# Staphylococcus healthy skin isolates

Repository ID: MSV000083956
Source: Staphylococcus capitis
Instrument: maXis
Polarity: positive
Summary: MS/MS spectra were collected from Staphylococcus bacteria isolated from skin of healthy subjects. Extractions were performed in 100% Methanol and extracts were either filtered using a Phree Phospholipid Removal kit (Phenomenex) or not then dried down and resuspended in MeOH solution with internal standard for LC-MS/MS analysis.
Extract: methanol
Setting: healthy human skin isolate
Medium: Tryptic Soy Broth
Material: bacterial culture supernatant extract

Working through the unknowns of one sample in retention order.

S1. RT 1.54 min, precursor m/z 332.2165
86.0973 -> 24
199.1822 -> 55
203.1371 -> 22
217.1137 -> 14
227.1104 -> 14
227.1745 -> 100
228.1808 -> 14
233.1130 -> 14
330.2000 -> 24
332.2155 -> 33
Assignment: Best ion formula, uncertain: C15H30N3O5+.
Structure candidates for C15H29N3O5 [M+H]+, most likely first: 0.14 Leu-Leu-Ser, CC(C)CC(N)C(=O)NC(CC(C)C)C(=O)NC(CO)C(=O)O | 0.08 Ile-Leu-Ser, CCC(C)C(N)C(=O)NC(CC(C)C)C(=O)NC(CO)C(=O)O | 0.05 Leu-Ile-Ser, CCC(C)C(NC(=O)C(N)CC(C)C)C(=O)NC(CO)C(=O)O | 0.04 Ile-Ile-Ser, CCC(C)C(N)C(=O)NC(C(=O)NC(CO)C(=O)O)C(C)CC | 0.69 none of these
Fragment ions: 86.0973 = C5H12N+ | 199.1822 = C11H23N2O+ | 203.1371 = C9H19N2O3+ | 227.1745 = C12H23N2O2+ | 233.1130 = C9H17N2O5+ | 332.2155 = precursor

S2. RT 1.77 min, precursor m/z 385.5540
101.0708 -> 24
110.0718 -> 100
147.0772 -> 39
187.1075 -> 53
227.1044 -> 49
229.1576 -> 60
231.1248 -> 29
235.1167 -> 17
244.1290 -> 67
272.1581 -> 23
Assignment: Low-mass fragments fit 101.0708 C4H9N2O+. No confident formula. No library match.

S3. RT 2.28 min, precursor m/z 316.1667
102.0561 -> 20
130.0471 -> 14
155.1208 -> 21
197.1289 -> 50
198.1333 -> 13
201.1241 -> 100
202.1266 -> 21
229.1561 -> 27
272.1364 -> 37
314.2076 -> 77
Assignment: Low-mass fragments fit 102.0561 C4H8NO2+. No confident formula. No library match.

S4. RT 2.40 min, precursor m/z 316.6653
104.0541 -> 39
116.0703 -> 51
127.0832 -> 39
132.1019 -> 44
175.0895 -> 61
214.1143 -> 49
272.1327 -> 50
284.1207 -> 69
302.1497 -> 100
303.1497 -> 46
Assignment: Low-mass fragments fit 116.0703 C5H10NO2+. No confident formula. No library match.

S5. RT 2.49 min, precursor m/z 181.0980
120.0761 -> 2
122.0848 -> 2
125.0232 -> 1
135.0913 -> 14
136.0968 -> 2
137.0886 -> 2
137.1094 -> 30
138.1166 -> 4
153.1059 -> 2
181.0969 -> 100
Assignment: Best ion formula, uncertain: C9H13N2O2+. A better scan would help confirm this.

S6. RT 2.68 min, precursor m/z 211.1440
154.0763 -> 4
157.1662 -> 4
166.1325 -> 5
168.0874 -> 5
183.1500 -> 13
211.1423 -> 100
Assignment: Best ion formula, uncertain: C11H19N2O2+.
Structure candidates for C11H18N2O2 [M+H]+, most likely first: 0.36 Cyclo(proline-leucine), CC(C)CC1NC(=O)C2CCCN2C1=O | 0.64 none of these
Fragment ions: 183.1500 = C10H19N2O+ | 211.1423 = precursor

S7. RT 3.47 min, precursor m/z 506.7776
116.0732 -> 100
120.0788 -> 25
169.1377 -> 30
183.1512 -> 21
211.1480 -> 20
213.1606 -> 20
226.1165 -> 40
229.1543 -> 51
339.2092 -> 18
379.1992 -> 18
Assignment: No confident formula. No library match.

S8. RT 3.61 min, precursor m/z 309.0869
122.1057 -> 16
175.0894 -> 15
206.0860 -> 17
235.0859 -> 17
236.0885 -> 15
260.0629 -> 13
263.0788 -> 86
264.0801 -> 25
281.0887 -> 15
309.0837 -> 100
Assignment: Neutral losses: C2H2O3 to 235.0859. Ranked ion formulas (unconfirmed): C15H12F3N2O2+ (score 0.14, explains 74%). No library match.

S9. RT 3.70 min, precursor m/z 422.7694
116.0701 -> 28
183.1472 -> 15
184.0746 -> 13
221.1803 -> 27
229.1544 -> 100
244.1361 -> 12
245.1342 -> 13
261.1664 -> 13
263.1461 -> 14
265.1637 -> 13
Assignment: Low-mass fragments fit 116.0701 C5H10NO2+. No confident formula. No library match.

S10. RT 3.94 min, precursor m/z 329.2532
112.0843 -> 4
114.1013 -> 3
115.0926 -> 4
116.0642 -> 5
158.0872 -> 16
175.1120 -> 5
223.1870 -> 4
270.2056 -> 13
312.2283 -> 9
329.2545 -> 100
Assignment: C16H33N4O3+; most likely C16H32N4O3 as [M+H]+. No structure assigned.

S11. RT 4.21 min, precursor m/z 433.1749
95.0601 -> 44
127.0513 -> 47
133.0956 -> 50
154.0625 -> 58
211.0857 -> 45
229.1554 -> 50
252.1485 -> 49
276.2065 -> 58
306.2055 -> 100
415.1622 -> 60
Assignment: Neutral losses: H2O to 415.1622. Low-mass fragments fit 133.0956 C5H13N2O2+. No confident formula. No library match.

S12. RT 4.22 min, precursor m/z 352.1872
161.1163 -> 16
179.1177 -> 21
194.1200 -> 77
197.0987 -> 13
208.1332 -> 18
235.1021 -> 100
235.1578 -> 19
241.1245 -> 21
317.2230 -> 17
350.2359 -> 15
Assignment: Ion formula C20H27NNaO3+; adduct and structure open. This ion alone may not settle the call. Much of the strong signal is not assigned to this ion.

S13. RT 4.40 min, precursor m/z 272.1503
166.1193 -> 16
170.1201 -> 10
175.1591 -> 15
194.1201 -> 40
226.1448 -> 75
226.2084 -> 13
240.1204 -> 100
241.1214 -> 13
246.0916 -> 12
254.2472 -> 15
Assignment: Best ion formula, uncertain: C13H22NO5+.
Fragment ions: 226.1448 = C12H20NO3+ | 240.1204 = C12H18NO4+

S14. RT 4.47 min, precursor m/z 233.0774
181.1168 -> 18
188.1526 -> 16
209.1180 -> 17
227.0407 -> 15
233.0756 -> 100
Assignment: Best ion formula, uncertain: C11H14NaO4+. This ion alone may not settle the call.

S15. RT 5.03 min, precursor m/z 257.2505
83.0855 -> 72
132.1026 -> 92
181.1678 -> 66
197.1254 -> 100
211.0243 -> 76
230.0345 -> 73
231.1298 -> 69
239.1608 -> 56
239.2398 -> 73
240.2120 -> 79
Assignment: Neutral losses: H2O to 239.2398. No confident formula. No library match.

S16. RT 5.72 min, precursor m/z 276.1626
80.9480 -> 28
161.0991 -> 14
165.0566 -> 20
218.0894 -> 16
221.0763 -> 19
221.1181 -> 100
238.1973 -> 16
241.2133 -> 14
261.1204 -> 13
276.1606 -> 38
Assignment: Ranked ion formulas (unconfirmed): C13H26NO3S+ (score 0.09, explains 35%). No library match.

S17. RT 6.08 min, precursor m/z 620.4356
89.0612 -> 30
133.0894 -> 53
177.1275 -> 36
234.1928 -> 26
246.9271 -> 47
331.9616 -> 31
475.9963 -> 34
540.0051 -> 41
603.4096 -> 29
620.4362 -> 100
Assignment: Best ion formula, uncertain: C32H62NO10+. Much of the strong signal is not assigned to this ion.

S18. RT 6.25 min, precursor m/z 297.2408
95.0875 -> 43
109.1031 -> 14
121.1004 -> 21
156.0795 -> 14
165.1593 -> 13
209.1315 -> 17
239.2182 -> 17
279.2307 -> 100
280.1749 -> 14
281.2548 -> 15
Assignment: Best ion formula, uncertain: C18H33O3+.

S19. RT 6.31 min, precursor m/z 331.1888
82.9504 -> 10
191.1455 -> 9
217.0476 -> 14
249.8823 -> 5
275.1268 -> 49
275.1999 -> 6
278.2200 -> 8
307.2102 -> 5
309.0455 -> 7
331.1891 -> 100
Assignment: Best ion formula, uncertain: C20H27O4+.
Fragment ions: 217.0476 = C12H9O4+ | 275.1268 = C16H19O4+ | 275.1999 = C18H27O2+ | 331.1891 = precursor

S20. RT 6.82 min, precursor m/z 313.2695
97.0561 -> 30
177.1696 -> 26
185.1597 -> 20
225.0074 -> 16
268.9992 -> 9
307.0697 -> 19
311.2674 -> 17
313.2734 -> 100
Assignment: Best ion formula, uncertain: C19H37O3+. A better scan would help confirm this. Much of the strong signal is not assigned to this ion.

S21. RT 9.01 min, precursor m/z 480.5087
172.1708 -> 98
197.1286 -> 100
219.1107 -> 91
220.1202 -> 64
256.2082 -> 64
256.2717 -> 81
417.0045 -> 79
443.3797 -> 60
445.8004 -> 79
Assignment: Best ion formula, uncertain: C32H66NO+. A better scan would help confirm this.

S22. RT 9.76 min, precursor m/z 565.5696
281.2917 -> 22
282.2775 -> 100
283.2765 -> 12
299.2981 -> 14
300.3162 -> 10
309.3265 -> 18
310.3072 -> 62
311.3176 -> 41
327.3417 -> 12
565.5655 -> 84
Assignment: Tentatively N-[2-(hexadecanoylamino)ethyl]octadecanamide, CCCCCCCCCCCCCCCCCC(=O)NCCNC(=O)CCCCCCCCCCCCCCC or a related isomer (C36H72N2O2, [M+H]+). A better scan would help confirm this.
Structure candidates for C36H72N2O2 [M+H]+, most likely first: 0.68 N-[2-(hexadecanoylamino)ethyl]octadecanamide, CCCCCCCCCCCCCCCCCC(=O)NCCNC(=O)CCCCCCCCCCCCCCC | 0.32 none of these
Fragment ions: 281.2917 = C18H37N2+ | 282.2775 = C18H36NO+ | 283.2765 = C17H35N2O+ | 309.3265 = C20H41N2+ | 310.3072 = C20H40NO+ | 565.5655 = precursor
